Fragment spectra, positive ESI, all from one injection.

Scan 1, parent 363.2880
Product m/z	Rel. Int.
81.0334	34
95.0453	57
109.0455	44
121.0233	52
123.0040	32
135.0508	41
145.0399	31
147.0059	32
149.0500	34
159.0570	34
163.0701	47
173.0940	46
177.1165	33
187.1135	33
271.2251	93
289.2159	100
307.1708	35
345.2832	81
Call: Composition C23H39O3+; not identified further. Eluted at 3861 s.

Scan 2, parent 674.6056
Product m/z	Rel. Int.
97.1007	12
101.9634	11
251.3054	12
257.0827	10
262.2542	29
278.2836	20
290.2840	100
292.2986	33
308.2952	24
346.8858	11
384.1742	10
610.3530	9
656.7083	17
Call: Tentatively the lipid Cer 43:4;O3 (C43H79NO4, [M+H]+). A better scan would help confirm this. Eluted at 3897 s.
Fragment ions: m/z 97.1007 C7H13+; m/z 278.2836 C19H36N+; m/z 290.2840 C20H36N+; m/z 292.2986 C20H38N+; m/z 308.2952 C20H38NO+

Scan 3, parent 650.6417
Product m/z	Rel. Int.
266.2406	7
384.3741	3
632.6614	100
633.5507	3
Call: Ion formula probably C42H84NO3+. A better scan would help confirm this. Some main peaks are unassigned, so the spectrum may be mixed. Eluted at 3901 s.

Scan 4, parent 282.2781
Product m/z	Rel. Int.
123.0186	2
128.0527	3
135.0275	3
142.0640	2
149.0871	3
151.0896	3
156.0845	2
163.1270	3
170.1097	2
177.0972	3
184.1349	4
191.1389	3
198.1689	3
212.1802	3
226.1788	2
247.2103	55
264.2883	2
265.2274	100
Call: Composition C18H36NO+; not identified further. A better scan would help confirm this. Some main peaks are unassigned, so the spectrum may be mixed. Eluted at 3896 s.

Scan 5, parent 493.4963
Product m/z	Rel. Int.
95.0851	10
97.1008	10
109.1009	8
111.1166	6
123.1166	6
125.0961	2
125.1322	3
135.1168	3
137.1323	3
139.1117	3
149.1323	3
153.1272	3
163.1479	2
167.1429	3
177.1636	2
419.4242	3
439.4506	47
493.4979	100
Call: Ion formula probably C33H65O2+. A better scan would help confirm this. Eluted at 3889 s.
Fragment ions: m/z 95.0851 C7H11+; m/z 97.1008 C7H13+; m/z 109.1009 C8H13+; m/z 111.1166 C8H15+; m/z 123.1166 C9H15+; m/z 125.0961 C8H13O+; m/z 125.1322 C9H17+; m/z 135.1168 C10H15+; m/z 137.1323 C10H17+; m/z 139.1117 C9H15O+; m/z 149.1323 C11H17+; m/z 153.1272 C10H17O+; m/z 163.1479 C12H19+; m/z 167.1429 C11H19O+; m/z 177.1636 C13H21+; m/z 419.4242 C29H55O+ (loss of C4H10O); m/z 439.4506 C29H59O2+ (loss of C4H6); m/z 493.4979 precursor

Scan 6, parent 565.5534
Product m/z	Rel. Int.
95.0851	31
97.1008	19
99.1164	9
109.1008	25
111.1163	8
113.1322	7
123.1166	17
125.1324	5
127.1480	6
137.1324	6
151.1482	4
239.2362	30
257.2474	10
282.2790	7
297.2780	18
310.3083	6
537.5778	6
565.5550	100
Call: Ion formula probably C37H73O3+. This ion alone may not settle the call. Eluted at 3913 s.
Fragment ions: m/z 95.0851 C7H11+; m/z 97.1008 C7H13+; m/z 99.1164 C7H15+; m/z 109.1008 C8H13+; m/z 111.1163 C8H15+; m/z 113.1322 C8H17+; m/z 123.1166 C9H15+; m/z 125.1324 C9H17+; m/z 127.1480 C9H19+; m/z 137.1324 C10H17+; m/z 151.1482 C11H19+; m/z 239.2362 C16H31O+; m/z 257.2474 C16H33O2+; m/z 297.2780 C19H37O2+; m/z 565.5550 precursor

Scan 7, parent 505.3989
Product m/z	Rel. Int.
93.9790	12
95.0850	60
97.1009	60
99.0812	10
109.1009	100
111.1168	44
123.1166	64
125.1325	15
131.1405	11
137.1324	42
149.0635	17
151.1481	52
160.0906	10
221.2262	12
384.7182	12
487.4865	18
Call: Ion formula probably C30H53N2O4+. A better scan would help confirm this. Eluted at 3887 s.
Fragment ions: m/z 95.0850 C7H11+; m/z 97.1009 C7H13+; m/z 99.0812 C6H11O+; m/z 109.1009 C8H13+; m/z 111.1168 C8H15+; m/z 123.1166 C9H15+; m/z 125.1325 C9H17+; m/z 137.1324 C10H17+; m/z 151.1481 C11H19+; m/z 221.2262 C16H29+

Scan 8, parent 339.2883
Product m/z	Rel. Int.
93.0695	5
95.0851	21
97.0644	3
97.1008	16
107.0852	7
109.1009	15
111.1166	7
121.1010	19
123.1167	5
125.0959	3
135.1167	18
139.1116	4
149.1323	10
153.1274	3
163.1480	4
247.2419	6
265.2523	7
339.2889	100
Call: Likely formula C21H40O4 ([M+H-H2O]+, ion C21H39O3+). Eluted at 3910 s.
Fragment ions: m/z 93.0695 C7H9+; m/z 95.0851 C7H11+; m/z 97.0644 C6H9O+; m/z 97.1008 C7H13+; m/z 107.0852 C8H11+; m/z 109.1009 C8H13+; m/z 111.1166 C8H15+; m/z 121.1010 C9H13+; m/z 123.1167 C9H15+; m/z 125.0959 C8H13O+; m/z 135.1167 C10H15+; m/z 139.1116 C9H15O+; m/z 149.1323 C11H17+; m/z 153.1274 C10H17O+; m/z 163.1480 C12H19+; m/z 247.2419 C18H31+ (loss of C3H8O3); m/z 265.2523 C18H33O+ (loss of C3H6O2); m/z 339.2889 precursor

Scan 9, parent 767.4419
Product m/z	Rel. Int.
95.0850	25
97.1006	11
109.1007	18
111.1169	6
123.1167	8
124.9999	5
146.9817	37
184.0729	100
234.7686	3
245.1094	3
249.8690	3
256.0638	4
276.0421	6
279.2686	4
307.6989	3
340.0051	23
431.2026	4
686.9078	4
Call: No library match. No confident formula. Small ions: 123.1167 C9H15+, 111.1169 C8H15+, 109.1007 C8H13+, 97.1006 C7H13+, 95.0850 C7H11+. Eluted at 3911 s.

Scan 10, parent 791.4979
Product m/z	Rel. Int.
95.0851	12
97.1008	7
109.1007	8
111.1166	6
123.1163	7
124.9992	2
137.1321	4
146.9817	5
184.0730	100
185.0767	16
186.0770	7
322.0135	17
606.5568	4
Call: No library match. No confident formula. Small ions: 123.1163 C9H15+, 111.1166 C8H15+, 109.1007 C8H13+, 97.1008 C7H13+, 95.0851 C7H11+. Eluted at 3915 s.

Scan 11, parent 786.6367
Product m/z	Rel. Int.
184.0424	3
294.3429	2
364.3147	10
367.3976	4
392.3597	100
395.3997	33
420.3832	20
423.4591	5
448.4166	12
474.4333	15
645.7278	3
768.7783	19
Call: Composition C45H89NO7P+; not identified further. A better scan would help confirm this. Eluted at 3913 s.

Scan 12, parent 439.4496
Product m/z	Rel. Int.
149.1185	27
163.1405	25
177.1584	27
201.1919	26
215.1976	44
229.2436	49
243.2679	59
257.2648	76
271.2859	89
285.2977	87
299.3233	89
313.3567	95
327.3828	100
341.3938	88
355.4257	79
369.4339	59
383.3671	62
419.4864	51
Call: Ion formula probably C29H59O2+. A better scan would help confirm this. Some main peaks are unassigned, so the spectrum may be mixed. Eluted at 3890 s.

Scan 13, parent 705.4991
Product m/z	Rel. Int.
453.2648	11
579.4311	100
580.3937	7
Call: Ion formula probably C45H70O4P+. A better scan would help confirm this. Eluted at 3885 s.
Structure candidates for C45H69O4P [M+H]+, most likely first: tris(4-nonylphenyl) phosphate, CCCCCCCCCc1ccc(OP(=O)(Oc2ccc(CCCCCCCCC)cc2)Oc2ccc(CCCCCCCCC)cc2)cc1 5%; tris(2-nonylphenyl) phosphate, CCCCCCCCCc1ccccc1OP(=O)(Oc1ccccc1CCCCCCCCC)Oc1ccccc1CCCCCCCCC 5%; not listed 90%

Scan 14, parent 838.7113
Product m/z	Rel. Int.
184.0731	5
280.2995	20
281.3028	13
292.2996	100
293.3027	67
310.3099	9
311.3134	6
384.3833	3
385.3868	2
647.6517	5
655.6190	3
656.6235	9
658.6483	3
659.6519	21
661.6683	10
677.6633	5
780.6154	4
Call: Tentatively the lipid HexCer 44:2;O2 (C50H95NO8, [M+H]+). Eluted at 3868 s.
Fragment ions: m/z 280.2995 C19H38N+; m/z 292.2996 C20H38N+; m/z 310.3099 C20H40NO+

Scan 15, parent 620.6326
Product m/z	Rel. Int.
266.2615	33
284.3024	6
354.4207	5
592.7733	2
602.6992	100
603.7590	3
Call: Composition C41H82NO2+; not identified further. A better scan would help confirm this. Some main peaks are unassigned, so the spectrum may be mixed. Eluted at 3904 s.

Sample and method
Sample origin: Homo sapiens
Instrument: LTQ Orbitrap Velos
Material: Calu-3 2B4 cells
Method: lipidomics, positive mode
Treatment: MERS-CoV delta4b mutant infection
Time: 24 hours
Study: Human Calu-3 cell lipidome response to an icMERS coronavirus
